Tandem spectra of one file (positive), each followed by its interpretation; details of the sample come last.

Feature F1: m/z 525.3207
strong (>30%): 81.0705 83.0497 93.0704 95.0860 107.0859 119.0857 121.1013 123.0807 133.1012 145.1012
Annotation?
Best ion formula, uncertain: C32H45O6+. It comes off at 12.4 min.
Assigned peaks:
  81.0705 = C6H9+
  83.0497 = C5H7O+
  93.0704 = C7H9+
  95.0860 = C7H11+
  107.0859 = C8H11+
  119.0857 = C9H11+
  121.1013 = C9H13+
  123.0807 = C8H11O+
  133.1012 = C10H13+
  145.1012 = C11H13+

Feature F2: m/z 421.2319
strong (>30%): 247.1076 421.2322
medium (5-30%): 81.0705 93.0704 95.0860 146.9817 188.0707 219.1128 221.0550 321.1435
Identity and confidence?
[M+Na]+ of C18H39O7P, probably Tri(butoxyethyl)phosphate, CCCCOCCOP(=O)(OCCOCCCC)OCCOCCCC. Class: Organic phosphoric acids and derivatives. This scan alone may not settle the call. It comes off at 12.4 min.
Structure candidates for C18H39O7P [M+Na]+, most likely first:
  0.80 Tri(butoxyethyl)phosphate, CCCCOCCOP(=O)(OCCOCCCC)OCCOCCCC
  0.20 other
Assigned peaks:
  81.0705 = C6H9+
  93.0704 = C7H9+
  95.0860 = C7H11+
  146.9817 = C2H5NaO4P+
  219.1128 = C8H21NaO3P+
  221.0550 = C6H15NaO5P+
  247.1076 = C9H21NaO4P+ (C9H18O3 lost)
  321.1435 = C12H27NaO6P+ (C6H12O lost)
  421.2322 = C18H39NaO7P+ precursor

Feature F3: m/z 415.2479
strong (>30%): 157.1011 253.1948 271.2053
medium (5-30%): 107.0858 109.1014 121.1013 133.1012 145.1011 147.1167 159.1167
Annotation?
Best ion formula, uncertain: C25H35O5+. This scan alone may not settle the call. It comes off at 12.5 min.
Assigned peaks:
  107.0858 = C8H11+
  109.1014 = C8H13+
  121.1013 = C9H13+
  133.1012 = C10H13+
  145.1011 = C11H13+
  147.1167 = C11H15+
  157.1011 = C12H13+
  159.1167 = C12H15+
  253.1948 = C19H25+ (C6H10O5 lost)
  271.2053 = C19H27O+ (C6H8O4 lost)

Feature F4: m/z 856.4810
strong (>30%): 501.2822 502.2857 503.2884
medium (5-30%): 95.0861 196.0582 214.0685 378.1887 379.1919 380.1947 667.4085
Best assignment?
Best ion formula, uncertain: C45H71NNaO13+. It comes off at 12.3 min.
Structure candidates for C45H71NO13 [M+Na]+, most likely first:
  0.07 CC=CC1OC(O)(C(C)C(O)C(C)C2OC(=O)C(OC)=CC(C)=CC(C)C(O)C(CC)C=C(C)CC(C)=CC=CC2O)CC(OC2CC(O)C(OC(N)=O)C(C)O2)C1C (in silico)
  0.05 CC=CC1OC(O)(C(C)C(O)C(C)C2OC(=O)C(OC)=CC(C)=CC(C)C(O)C(C)C=C(C)CC(C)=CC=CC2OC)CC(OC2CC(O)C(OC(N)=O)C(C)O2)C1C (in silico)
  0.88 other
Assigned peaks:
  95.0861 = C7H11+
  196.0582 = C7H11NNaO4+
  214.0685 = C7H13NNaO5+
  378.1887 = C18H29NNaO6+
  379.1919 = C24H27O4+
  501.2822 = C27H42NaO7+
  502.2857 = C21H44NO12+
  503.2884 = C28H41NO7+•

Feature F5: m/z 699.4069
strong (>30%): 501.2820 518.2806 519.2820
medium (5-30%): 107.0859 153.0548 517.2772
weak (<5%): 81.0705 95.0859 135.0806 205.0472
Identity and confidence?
Ion C38H60NaO10+, likely [M+Na]+ of C38H60O10; structure open. It comes off at 12.4 min.

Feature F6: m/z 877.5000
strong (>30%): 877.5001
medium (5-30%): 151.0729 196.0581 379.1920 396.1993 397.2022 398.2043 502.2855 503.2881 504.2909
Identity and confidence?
No formula scored well. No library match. It comes off at 12.3 min.

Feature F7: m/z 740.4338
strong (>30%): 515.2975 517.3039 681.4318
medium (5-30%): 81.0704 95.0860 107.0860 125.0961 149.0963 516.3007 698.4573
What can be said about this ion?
Best ion formula, uncertain: C40H63NNaO10+. It comes off at 12.5 min.

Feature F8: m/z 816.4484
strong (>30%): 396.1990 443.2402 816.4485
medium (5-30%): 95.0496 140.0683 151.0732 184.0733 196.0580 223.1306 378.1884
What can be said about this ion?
Low-mass fragments fit 95.0496 C6H7O+. No formula scored well. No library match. It comes off at 12.4 min.

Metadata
Source: Streptomyces scabies
Acquired on: Q Exactive
Run details: genotype: wild type; extract: methanol; medium: OBA
Title: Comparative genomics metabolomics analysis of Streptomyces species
